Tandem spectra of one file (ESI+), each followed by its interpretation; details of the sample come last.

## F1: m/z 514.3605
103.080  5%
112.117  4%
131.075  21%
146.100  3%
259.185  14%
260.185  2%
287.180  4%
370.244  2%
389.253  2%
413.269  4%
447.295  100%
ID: Best ion formula, uncertain: C24H52NO10+. This scan alone may not settle the call. Estimated probability 0.75. tR 5.2 min.
Annotated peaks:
- 447.295 C23H43O8+ (loss of CH9NO2)

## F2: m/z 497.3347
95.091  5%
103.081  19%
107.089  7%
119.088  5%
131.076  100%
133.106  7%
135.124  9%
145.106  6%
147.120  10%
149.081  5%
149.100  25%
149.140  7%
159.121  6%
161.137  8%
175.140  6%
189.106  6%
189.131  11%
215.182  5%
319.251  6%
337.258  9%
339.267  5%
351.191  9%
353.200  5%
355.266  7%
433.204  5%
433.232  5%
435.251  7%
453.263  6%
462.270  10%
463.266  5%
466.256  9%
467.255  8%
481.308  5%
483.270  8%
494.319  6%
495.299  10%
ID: Best ion formula, uncertain: C24H49O10+. Another ion of the same compound would help confirm this. Much of the strong signal is not assigned to this ion. tR 5.2 min.

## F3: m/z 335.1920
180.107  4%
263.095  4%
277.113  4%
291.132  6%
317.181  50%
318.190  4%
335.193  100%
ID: Precursor loses H2O to 317.181. Formula candidates: C17H27N4OS+ 0.13. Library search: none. tR 5.3 min.

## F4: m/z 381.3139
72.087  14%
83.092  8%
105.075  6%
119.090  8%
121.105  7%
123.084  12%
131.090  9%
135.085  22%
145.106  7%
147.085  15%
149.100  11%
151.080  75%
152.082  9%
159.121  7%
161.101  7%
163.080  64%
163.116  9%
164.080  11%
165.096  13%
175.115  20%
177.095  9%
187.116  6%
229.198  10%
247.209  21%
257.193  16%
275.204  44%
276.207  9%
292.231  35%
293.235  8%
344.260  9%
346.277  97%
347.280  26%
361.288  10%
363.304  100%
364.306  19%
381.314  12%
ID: Best ion formula, uncertain: C22H41N2O3+. This scan alone may not settle the call. tR 5.3 min.

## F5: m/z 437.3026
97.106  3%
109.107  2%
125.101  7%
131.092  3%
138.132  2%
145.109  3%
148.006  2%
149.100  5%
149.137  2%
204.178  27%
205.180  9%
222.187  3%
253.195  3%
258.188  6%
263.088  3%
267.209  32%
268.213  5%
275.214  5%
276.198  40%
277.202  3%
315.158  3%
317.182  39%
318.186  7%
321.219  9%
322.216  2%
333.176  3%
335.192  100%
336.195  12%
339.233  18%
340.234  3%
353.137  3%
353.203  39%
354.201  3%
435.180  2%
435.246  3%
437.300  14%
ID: Best ion formula, uncertain: C27H42NaO3+. Another ion of the same compound would help confirm this. Much of the strong signal is not assigned to this ion. tR 5.4 min.

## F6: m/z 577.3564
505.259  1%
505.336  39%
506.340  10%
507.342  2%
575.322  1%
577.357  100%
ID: C27H54NaO11+; most likely C27H54O11 as [M+Na]+. No structure assigned. Class: Organooxygen compounds. Another ion of the same compound would help confirm this. Estimated probability 0.88. tR 5.4 min.

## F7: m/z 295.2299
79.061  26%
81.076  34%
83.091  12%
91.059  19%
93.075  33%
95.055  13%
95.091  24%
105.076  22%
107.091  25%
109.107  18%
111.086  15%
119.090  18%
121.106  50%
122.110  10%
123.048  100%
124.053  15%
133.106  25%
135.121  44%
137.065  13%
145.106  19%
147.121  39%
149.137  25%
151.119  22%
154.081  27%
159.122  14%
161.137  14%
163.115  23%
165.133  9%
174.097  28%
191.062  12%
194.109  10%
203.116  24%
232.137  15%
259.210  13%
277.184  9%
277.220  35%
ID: Precursor loses H2O to 277.220, 2 H2O to 259.210. Formula: undetermined. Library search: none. tR 5.5 min.

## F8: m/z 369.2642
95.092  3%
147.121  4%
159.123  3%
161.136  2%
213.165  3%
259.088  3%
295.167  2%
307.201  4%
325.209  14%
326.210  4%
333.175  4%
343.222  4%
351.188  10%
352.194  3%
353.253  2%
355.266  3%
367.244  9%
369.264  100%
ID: Best ion formula, uncertain: C21H37O5+. Another ion of the same compound would help confirm this. tR 5.5 min.

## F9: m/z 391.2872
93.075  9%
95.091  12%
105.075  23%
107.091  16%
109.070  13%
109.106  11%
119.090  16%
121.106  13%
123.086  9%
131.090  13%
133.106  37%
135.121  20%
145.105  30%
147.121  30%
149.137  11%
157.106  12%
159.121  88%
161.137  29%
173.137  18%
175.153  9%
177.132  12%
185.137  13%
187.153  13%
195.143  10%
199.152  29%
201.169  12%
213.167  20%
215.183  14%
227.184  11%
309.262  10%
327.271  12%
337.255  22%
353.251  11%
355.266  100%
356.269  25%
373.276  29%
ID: Ion formula C24H39O4+; adduct and structure open. This scan alone may not settle the call. Much of the strong signal is not assigned to this ion. tR 5.7 min.

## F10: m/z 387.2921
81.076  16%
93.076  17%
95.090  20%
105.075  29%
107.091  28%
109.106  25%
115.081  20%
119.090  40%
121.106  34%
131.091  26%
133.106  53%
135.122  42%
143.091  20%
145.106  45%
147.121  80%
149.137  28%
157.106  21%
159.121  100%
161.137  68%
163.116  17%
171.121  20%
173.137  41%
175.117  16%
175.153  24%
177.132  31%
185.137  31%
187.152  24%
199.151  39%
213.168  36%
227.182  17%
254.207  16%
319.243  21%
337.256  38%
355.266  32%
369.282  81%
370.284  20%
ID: Best ion formula, uncertain: C25H39O3+. This scan alone may not settle the call. Much of the strong signal is not assigned to this ion. tR 5.7 min.

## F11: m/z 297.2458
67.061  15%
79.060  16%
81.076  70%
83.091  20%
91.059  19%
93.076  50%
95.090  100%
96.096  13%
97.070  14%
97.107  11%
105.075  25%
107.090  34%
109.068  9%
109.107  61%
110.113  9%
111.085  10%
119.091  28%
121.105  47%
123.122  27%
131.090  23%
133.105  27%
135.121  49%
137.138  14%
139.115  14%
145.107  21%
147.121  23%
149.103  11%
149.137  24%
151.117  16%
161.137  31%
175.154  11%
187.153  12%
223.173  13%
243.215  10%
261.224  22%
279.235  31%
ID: Best ion formula, uncertain: C18H33O3+. This scan alone may not settle the call. Much of the strong signal is not assigned to this ion. tR 5.8 min.

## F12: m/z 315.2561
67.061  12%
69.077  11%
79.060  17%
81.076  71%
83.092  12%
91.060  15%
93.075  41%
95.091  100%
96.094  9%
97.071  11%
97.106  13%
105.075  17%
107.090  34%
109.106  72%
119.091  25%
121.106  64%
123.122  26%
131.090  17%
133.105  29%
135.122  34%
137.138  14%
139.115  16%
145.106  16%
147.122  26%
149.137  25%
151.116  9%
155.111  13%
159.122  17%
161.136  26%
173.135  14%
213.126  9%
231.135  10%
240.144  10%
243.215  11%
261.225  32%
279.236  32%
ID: C18H35O4+; most likely C18H34O4 as [M+H]+. No structure assigned. Much of the strong signal is not assigned to this ion. tR 5.8 min.

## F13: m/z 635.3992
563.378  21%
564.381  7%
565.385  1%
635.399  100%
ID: C30H60NaO12+; most likely C30H60O12 as [M+Na]+. No structure assigned. Another ion of the same compound would help confirm this. Estimated probability 0.77. tR 5.8 min.

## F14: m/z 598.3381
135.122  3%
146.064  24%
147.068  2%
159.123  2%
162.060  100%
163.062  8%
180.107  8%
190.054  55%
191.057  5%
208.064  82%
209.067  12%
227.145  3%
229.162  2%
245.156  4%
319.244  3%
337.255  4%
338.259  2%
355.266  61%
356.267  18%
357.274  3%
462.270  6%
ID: Formula candidates: C31H52NO8S+ 0.09. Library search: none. tR 6.0 min.

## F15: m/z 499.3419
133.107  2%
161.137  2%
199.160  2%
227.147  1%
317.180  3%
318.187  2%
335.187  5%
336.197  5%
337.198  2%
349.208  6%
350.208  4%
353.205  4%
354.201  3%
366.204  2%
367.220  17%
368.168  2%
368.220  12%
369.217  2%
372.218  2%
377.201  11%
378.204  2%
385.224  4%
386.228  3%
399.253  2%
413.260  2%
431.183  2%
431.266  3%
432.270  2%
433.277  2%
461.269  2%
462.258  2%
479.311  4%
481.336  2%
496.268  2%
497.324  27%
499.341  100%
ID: Best ion formula, uncertain: C29H48NaO5+. This scan alone may not settle the call. tR 6.0 min.

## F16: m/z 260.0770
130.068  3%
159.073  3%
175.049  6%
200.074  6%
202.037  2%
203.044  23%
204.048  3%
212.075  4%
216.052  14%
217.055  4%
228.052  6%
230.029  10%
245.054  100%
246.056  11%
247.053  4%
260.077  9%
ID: C14H14NO2S+; most likely C14H13NO2S as [M+H]+. No structure assigned. Estimated probability 0.88. tR 6.0 min.
Annotated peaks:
- 260.077 C14H14NO2S+ (precursor)
- 230.029 C12H8NO2S+ (loss of C2H6)

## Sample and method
Source: Mus musculus
Mass spectrometer: impact
Extract: 50% methanol
Material: feces
Infection phase: post
Time: day 64 post-infection
Method: LC-MS C18 positive ESI, maXis Impact
Treatment: Trypanosoma cruzi infection (CL+Luc)
Latitude and longitude as deposited: 32.84 N, 117.26 W
Health: Chagas disease (infected)
